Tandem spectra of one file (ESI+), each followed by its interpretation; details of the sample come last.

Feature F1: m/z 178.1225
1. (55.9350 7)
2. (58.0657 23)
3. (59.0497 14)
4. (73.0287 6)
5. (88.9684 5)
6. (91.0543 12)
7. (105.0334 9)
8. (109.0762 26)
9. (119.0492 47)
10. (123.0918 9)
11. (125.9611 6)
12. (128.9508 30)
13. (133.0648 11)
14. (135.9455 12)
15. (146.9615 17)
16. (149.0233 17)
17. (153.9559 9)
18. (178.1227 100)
Tentatively trimethyl(phenacyl)azanium, C[N+](C)(C)CC(=O)c1ccccc1 (C11H16NO, [M]+). Elutes at 1.6 min.

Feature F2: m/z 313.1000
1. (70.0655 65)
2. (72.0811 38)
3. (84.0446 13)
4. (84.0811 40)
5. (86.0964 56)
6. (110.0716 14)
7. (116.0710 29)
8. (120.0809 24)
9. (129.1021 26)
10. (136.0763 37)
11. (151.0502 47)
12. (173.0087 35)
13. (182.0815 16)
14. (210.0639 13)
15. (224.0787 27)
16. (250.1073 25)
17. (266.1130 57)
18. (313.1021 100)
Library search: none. No formula scored well. By mass alone: 136.0763 C8H10NO+, 120.0809 C8H10N+, 116.0710 C5H10NO2+, 86.0964 C5H12N+, 84.0811 C5H10N+, 84.0446 C4H6NO+, 72.0811 C4H10N+, 70.0655 C4H8N+. Elutes at 1.6 min.

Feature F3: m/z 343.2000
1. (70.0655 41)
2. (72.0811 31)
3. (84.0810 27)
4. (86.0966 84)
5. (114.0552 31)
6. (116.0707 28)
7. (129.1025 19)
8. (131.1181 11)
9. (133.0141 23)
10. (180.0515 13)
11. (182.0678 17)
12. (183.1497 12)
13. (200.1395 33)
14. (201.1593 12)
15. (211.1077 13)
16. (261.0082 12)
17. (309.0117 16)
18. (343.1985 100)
Likely formula C15H26N4O5 ([M+H]+, ion C15H27N4O5+). This scan alone may not settle the call. Confidence 0.76. Elutes at 1.6 min.
Chance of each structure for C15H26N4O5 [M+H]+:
Asn-Ile-Pro, CCC(C)C(NC(=O)C(N)CC(N)=O)C(=O)N1CCCC1C(=O)O 0.09
Asn-Leu-Pro, CC(C)CC(NC(=O)C(N)CC(N)=O)C(=O)N1CCCC1C(=O)O 0.04
something else 0.87
Assigned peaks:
70.0655 C4H8N+
72.0811 C4H10N+
84.0810 C5H10N+
86.0966 C5H12N+
114.0552 C5H8NO2+
116.0707 C5H10NO2+
129.1025 C6H13N2O+
131.1181 C6H15N2O+
182.0678 C8H10N2O3+•
183.1497 C10H19N2O+
200.1395 C9H18N3O2+
201.1593 C10H21N2O2+
211.1077 C10H15N2O3+
343.1985 C15H27N4O5+ (precursor)

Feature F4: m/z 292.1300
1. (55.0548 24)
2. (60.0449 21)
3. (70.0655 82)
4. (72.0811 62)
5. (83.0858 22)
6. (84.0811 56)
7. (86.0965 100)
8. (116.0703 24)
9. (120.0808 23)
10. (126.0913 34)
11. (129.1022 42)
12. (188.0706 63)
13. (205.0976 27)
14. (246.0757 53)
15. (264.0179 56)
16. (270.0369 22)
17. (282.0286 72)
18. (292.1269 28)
[M+H]+ of C14H17N3O4; a weak lead is NC(CO)C(=O)NC(Cc1c[nH]c2ccccc12)C(=O)O or something close to it. This scan alone may not settle the call. Confidence 0.55. Elutes at 1.6 min.
Chance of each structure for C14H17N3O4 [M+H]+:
NC(CO)C(=O)NC(Cc1c[nH]c2ccccc12)C(=O)O 0.55
something else 0.45
Assigned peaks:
55.0548 C4H7+
60.0449 C2H6NO+
70.0655 C4H8N+
72.0811 C4H10N+
83.0858 C6H11+
84.0811 C5H10N+
86.0965 C5H12N+
116.0703 C5H10NO2+
120.0808 C8H10N+
126.0913 C7H12NO+
129.1022 C6H13N2O+
188.0706 C11H10NO2+
205.0976 C11H13N2O2+ (loss of C3H5NO2)
246.0757 C13H12NO4+ (loss of CH6N2)
292.1269 C14H18N3O4+ (precursor)

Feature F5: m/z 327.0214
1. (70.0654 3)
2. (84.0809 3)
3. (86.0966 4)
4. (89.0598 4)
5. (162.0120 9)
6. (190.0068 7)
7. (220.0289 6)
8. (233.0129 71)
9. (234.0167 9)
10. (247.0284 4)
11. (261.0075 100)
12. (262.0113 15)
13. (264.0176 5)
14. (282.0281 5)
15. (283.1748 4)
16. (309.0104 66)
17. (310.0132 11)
Tentatively Hirudonucleodisulfide b, CSc1c(C(O)CO)sc2nc3[nH]c(=O)[nH]c(=O)c3nc12 (C11H10N4O4S2, [M+H]+). Class: Pteridines and derivatives. Confidence 0.68. Elutes at 1.6 min.
Chance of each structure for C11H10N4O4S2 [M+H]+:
Hirudonucleodisulfide b, CSc1c(C(O)CO)sc2nc3[nH]c(=O)[nH]c(=O)c3nc12 0.68
something else 0.32
Assigned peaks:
162.0120 C7H4N3S+
233.0129 C9H5N4O2S+ (loss of C2H6O2S)
309.0104 C11H9N4O3S2+ (loss of H2O)

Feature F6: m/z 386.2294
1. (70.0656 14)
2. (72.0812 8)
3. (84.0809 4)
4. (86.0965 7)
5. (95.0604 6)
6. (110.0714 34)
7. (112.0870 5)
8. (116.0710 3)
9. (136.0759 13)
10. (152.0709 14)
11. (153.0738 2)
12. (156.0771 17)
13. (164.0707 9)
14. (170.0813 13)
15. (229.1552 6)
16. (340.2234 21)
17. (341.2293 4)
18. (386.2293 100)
Ion formula probably C18H32N3O6+. Confidence 0.74. Elutes at 1.6 min.
Assigned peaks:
70.0656 C4H8N+
72.0812 C4H10N+
84.0809 C5H10N+
86.0965 C5H12N+
95.0604 C5H7N2+
110.0714 C5H8N3+
112.0870 C5H10N3+
116.0710 C5H10NO2+
136.0759 C8H10NO+
152.0709 C8H10NO2+
156.0771 C6H10N3O2+
164.0707 C9H10NO2+
170.0813 C8H12NO3+
229.1552 C11H21N2O3+
340.2234 C17H30N3O4+ (loss of CH2O2)
386.2293 C18H32N3O6+ (precursor)

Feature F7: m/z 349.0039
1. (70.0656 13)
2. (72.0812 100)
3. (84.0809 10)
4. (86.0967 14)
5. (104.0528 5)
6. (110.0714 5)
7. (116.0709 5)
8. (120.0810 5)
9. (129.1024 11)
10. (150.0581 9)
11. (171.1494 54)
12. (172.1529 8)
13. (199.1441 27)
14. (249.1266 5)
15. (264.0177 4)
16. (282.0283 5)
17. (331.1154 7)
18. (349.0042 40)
Ion formula probably C11H10N4NaO4S2+. This ion alone may not settle the call. Elutes at 1.6 min.

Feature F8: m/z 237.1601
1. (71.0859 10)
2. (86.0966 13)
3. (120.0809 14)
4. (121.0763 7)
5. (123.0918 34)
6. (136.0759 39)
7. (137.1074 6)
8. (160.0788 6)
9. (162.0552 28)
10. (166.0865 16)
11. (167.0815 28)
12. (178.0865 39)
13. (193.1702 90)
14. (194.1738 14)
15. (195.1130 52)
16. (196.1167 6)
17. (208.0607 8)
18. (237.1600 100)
Ion formula probably C13H21N2O2+. This scan alone may not settle the call. Confidence 0.90. Elutes at 1.6 min.
Assigned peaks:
71.0859 C5H11+
86.0966 C5H12N+
120.0809 C8H10N+
121.0763 C7H9N2+
123.0918 C7H11N2+
136.0759 C8H10NO+
137.1074 C8H13N2+
166.0865 C9H12NO2+ (loss of C4H9N)
167.0815 C8H11N2O2+ (loss of C5H10)
178.0865 C10H12NO2+ (loss of C3H9N)
193.1702 C12H21N2+ (loss of CO2)
195.1130 C10H15N2O2+ (loss of C3H6)
237.1600 C13H21N2O2+ (precursor)

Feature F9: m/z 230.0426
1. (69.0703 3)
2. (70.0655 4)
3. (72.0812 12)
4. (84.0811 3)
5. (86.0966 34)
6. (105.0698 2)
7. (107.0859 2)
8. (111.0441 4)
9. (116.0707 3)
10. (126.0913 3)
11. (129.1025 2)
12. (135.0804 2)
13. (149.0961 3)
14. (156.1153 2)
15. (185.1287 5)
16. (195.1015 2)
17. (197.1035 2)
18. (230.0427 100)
The ion is C10H9NNaO4+. This ion alone may not settle the call. Elutes at 1.6 min.

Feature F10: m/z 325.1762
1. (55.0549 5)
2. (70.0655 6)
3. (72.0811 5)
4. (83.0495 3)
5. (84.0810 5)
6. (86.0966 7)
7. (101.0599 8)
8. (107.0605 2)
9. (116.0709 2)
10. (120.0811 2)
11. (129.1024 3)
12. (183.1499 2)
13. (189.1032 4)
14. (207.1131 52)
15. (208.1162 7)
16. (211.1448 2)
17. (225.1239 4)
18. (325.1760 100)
The ion is C16H25N2O5+. This scan alone may not settle the call. Confidence 0.93. Elutes at 1.6 min.
Assigned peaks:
55.0549 C4H7+
70.0655 C4H8N+
72.0811 C4H10N+
83.0495 C5H7O+
84.0810 C5H10N+
86.0966 C5H12N+
101.0599 C5H9O2+
107.0605 C6H7N2+
116.0709 C5H10NO2+
120.0811 C8H10N+
129.1024 C6H13N2O+
183.1499 C10H19N2O+
189.1032 C11H13N2O+
207.1131 C11H15N2O2+
225.1239 C11H17N2O3+
325.1760 C16H25N2O5+ (precursor)

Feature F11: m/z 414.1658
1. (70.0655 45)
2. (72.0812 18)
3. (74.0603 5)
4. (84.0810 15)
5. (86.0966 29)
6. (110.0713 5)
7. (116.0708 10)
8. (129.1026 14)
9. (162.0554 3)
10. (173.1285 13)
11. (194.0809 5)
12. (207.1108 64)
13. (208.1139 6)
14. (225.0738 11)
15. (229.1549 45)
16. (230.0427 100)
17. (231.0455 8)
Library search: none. No formula scored well. By mass alone: 116.0708 C5H10NO2+, 86.0966 C5H12N+, 84.0810 C5H10N+, 72.0812 C4H10N+, 70.0655 C4H8N+. Elutes at 1.6 min.

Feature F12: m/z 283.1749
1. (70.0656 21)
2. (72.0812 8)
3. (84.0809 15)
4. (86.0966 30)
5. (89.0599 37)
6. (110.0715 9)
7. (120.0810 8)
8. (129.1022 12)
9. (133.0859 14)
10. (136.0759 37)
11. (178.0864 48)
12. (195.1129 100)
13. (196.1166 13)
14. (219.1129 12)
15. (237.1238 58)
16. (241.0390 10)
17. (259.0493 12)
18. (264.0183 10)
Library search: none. No formula scored well. By mass alone: 120.0810 C8H10N+, 89.0599 C4H9O2+, 86.0966 C5H12N+, 84.0809 C5H10N+, 72.0812 C4H10N+, 70.0656 C4H8N+. Elutes at 1.6 min.

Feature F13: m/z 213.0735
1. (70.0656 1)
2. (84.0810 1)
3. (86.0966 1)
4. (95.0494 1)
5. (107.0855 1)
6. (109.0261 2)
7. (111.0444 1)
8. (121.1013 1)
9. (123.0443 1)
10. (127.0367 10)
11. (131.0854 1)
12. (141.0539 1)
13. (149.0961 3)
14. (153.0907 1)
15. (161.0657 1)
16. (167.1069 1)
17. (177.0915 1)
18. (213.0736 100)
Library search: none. No formula scored well. By mass alone: 70.0656 C4H8N+. Elutes at 1.7 min.

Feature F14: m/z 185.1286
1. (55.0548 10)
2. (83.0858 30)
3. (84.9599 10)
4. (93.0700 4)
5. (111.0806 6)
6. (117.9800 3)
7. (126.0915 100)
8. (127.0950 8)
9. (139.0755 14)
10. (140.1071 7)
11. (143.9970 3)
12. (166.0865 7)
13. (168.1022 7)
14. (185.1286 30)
Likely formula C9H16N2O2 ([M+H]+, ion C9H17N2O2+). Confidence 0.74. Elutes at 1.7 min.
Assigned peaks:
55.0548 C4H7+
83.0858 C6H11+
93.0700 C7H9+ (loss of C2H8N2O2)
111.0806 C7H11O+ (loss of C2H6N2O)
126.0915 C7H12NO+ (loss of C2H5NO)
139.0755 C8H11O2+ (loss of CH6N2)
140.1071 C8H14NO+ (loss of CH3NO)
168.1022 C9H14NO2+ (loss of NH3)
185.1286 C9H17N2O2+ (precursor)

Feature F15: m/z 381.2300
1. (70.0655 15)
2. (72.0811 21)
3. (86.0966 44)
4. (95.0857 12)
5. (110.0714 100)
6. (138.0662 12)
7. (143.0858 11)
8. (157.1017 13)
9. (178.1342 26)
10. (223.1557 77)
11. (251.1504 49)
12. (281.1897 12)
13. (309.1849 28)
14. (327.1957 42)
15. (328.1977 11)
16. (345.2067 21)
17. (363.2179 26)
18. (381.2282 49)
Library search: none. Candidate ion formulas, none certain: C22H29N4O2+ 0.11. Losses from the precursor: H2O to 363.2179. By mass alone: 157.1017 C12H13+, 143.0858 C11H11+, 95.0857 C7H11+, 86.0966 C5H12N+, 72.0811 C4H10N+, 70.0655 C4H8N+. Elutes at 1.7 min.

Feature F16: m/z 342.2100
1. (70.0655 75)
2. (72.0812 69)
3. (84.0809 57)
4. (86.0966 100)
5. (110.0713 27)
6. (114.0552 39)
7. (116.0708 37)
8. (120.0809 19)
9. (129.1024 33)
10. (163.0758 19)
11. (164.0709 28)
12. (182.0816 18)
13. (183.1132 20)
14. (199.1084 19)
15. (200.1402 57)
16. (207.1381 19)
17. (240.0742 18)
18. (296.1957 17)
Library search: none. Candidate ion formulas, none certain: C18H32NO3S+ 0.50. Top candidate: [M+H]+ of C18H31NO3S. If C18H32NO3S+: fragment formulas: 207.1381 C13H19O2+, 182.0816 C9H12NO3+, 164.0709 C9H10NO2+, 163.0758 C10H11O2+, 120.0809 C8H10N+, 116.0708 C5H10NO2+, 114.0552 C5H8NO2+, 86.0966 C5H12N+, 84.0809 C5H10N+, 72.0812 C4H10N+, 70.0655 C4H8N+. Elutes at 1.7 min.

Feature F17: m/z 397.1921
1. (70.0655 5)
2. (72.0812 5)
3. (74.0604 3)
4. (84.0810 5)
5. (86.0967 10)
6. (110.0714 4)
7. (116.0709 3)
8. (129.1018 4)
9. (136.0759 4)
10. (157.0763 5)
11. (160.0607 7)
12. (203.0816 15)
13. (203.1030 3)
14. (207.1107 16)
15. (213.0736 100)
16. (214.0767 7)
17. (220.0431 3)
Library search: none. No formula scored well. By mass alone: 86.0967 C5H12N+, 70.0655 C4H8N+. Elutes at 1.7 min.

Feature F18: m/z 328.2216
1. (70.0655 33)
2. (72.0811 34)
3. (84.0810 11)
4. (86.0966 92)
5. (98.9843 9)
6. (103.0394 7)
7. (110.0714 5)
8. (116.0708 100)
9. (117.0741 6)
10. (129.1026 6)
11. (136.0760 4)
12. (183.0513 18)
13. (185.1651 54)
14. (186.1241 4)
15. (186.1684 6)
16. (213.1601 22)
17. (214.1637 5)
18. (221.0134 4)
[M+H]+ of C16H29N3O4; a weak lead is Leu-Val-Pro, CC(C)CC(N)C(=O)NC(C(=O)N1CCCC1C(=O)O)C(C)C or something close to it. Confidence 0.52. Elutes at 1.7 min.
Chance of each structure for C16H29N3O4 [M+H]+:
Ile-Val-Pro, CCC(C)C(N)C(=O)NC(C(=O)N1CCCC1C(=O)O)C(C)C 0.10
Val-Ile-Pro, CCC(C)C(NC(=O)C(N)C(C)C)C(=O)N1CCCC1C(=O)O 0.08
Leu-Val-Pro, CC(C)CC(N)C(=O)NC(C(=O)N1CCCC1C(=O)O)C(C)C 0.06
Val-Leu-Pro, CC(C)CC(NC(=O)C(N)C(C)C)C(=O)N1CCCC1C(=O)O 0.04
something else 0.72
Assigned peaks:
70.0655 C4H8N+
72.0811 C4H10N+
84.0810 C5H10N+
86.0966 C5H12N+
103.0394 C4H7O3+
110.0714 C5H8N3+
116.0708 C5H10NO2+
129.1026 C6H13N2O+
136.0760 C8H10NO+
185.1651 C10H21N2O+
186.1241 C8H16N3O2+
213.1601 C11H21N2O2+

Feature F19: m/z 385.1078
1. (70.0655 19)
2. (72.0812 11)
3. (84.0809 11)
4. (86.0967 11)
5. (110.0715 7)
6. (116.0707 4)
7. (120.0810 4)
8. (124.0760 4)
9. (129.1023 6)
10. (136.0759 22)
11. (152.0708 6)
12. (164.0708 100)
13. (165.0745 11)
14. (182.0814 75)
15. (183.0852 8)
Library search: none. No formula scored well. By mass alone: 86.0967 C5H12N+, 84.0809 C5H10N+, 72.0812 C4H10N+, 70.0655 C4H8N+. Elutes at 1.7 min.

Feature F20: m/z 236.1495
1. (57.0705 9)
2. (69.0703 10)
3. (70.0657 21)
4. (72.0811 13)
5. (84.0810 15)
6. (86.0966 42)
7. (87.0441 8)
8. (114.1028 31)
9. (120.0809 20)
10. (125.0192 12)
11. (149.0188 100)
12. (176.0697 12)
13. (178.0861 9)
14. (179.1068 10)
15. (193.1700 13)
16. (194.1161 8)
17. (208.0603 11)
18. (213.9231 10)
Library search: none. No formula scored well. By mass alone: 87.0441 C4H7O2+, 86.0966 C5H12N+, 84.0810 C5H10N+, 72.0811 C4H10N+, 70.0657 C4H8N+, 69.0703 C5H9+, 57.0705 C4H9+. Elutes at 1.7 min.

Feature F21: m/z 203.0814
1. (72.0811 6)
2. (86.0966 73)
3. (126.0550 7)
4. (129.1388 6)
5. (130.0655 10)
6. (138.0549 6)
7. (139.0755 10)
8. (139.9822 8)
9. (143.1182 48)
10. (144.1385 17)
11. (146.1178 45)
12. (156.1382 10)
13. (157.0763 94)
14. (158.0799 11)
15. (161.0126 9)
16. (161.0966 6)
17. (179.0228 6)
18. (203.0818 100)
Likely formula C11H10N2O2 ([M+H]+, ion C11H11N2O2+). Elutes at 1.7 min.

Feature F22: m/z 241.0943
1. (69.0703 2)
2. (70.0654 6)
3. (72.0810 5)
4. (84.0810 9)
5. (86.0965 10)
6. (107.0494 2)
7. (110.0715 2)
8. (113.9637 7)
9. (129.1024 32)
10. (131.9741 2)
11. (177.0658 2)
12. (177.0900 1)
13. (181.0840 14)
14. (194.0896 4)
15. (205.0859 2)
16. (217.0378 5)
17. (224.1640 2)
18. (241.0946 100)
Ion formula probably C12H14N2NaO2+. This ion alone may not settle the call. Elutes at 1.7 min.

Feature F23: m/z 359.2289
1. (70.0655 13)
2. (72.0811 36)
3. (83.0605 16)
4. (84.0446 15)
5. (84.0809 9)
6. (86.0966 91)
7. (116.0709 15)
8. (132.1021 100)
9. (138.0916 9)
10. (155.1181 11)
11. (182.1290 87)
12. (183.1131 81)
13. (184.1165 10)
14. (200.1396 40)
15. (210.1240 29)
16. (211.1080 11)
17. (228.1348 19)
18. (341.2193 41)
[M+H]+ of C16H30N4O5; a weak lead is Gln-Val-Leu, CC(C)CC(NC(=O)C(NC(=O)C(N)CCC(N)=O)C(C)C)C(=O)O or something close to it. Confidence 0.52. Elutes at 1.7 min.
Chance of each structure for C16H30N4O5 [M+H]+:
Gln-Val-Leu, CC(C)CC(NC(=O)C(NC(=O)C(N)CCC(N)=O)C(C)C)C(=O)O 0.33
Gln-Val-Ile, CCC(C)C(NC(=O)C(NC(=O)C(N)CCC(N)=O)C(C)C)C(=O)O 0.12
something else 0.55
Assigned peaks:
70.0655 C4H8N+
72.0811 C4H10N+
83.0605 C4H7N2+
84.0446 C4H6NO+
84.0809 C5H10N+
86.0966 C5H12N+
116.0709 C5H10NO2+
132.1021 C6H14NO2+
138.0916 C8H12NO+
155.1181 C8H15N2O+
182.1290 C9H16N3O+
183.1131 C9H15N2O2+
200.1396 C9H18N3O2+
210.1240 C10H16N3O2+
211.1080 C10H15N2O3+
228.1348 C10H18N3O3+
341.2193 C16H29N4O4+ (loss of H2O)

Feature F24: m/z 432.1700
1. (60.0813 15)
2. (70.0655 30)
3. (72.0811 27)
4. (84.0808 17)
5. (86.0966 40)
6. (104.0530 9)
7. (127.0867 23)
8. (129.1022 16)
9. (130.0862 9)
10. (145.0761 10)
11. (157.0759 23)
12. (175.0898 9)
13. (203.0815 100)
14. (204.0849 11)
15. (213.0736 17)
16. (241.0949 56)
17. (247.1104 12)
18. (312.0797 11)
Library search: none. Candidate ion formulas, none certain: C20H26N5O4S+ 0.14. By mass alone: 157.0759 C10H9N2+, 145.0761 C9H9N2+, 86.0966 C5H12N+, 84.0808 C5H10N+, 72.0811 C4H10N+, 70.0655 C4H8N+, 60.0813 C3H10N+. Elutes at 1.7 min.

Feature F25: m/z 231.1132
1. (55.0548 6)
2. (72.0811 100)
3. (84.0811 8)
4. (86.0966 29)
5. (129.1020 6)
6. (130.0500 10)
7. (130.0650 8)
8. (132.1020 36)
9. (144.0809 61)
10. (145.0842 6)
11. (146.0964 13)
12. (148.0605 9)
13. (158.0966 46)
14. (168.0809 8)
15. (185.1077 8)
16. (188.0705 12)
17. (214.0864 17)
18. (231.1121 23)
Tentatively Tetrahydroharman-3-carboxylic acid, CC1NC(C(=O)O)Cc2c1[nH]c1ccccc21 (C13H14N2O2, [M+H]+). Confidence 0.66. Elutes at 1.7 min.
Chance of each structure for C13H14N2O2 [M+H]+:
Tetrahydroharman-3-carboxylic acid, CC1NC(C(=O)O)Cc2c1[nH]c1ccccc21 0.66
CC1NCC(C(=O)O)c2c1[nH]c1ccccc21 0.04
CC1c2c([nH]c3ccccc23)CNC1C(=O)O 0.03
CC1(C(=O)O)NCCc2c1[nH]c1ccccc21 0.03
something else 0.24
Assigned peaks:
55.0548 C4H7+
72.0811 C4H10N+
84.0811 C5H10N+
130.0650 C9H8N+
144.0809 C10H10N+ (loss of C3H5NO2)
146.0964 C10H12N+ (loss of C3H3NO2)
158.0966 C11H12N+ (loss of C2H3NO2)
168.0809 C12H10N+ (loss of CH5NO2)
185.1077 C12H13N2+ (loss of CH2O2)
188.0705 C11H10NO2+ (loss of C2H5N)
214.0864 C13H12NO2+ (loss of NH3)
231.1121 C13H15N2O2+ (precursor)

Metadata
Organism: Rattus norvegicus
Acquired on: Q Exactive
This injection: material: feces
Dataset: ONR RatStudy
Repository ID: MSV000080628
